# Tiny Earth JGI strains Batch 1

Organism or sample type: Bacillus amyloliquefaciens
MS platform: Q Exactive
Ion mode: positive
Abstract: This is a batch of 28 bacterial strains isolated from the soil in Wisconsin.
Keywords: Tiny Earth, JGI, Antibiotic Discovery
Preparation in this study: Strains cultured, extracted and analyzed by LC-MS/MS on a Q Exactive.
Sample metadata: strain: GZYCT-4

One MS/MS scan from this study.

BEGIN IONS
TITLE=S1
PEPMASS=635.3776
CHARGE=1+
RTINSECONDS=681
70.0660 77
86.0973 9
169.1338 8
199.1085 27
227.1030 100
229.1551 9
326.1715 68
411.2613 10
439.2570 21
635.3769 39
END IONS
Low-mass fragments fit 169.1338 C9H17N2O+, 86.0973 C5H12N+.
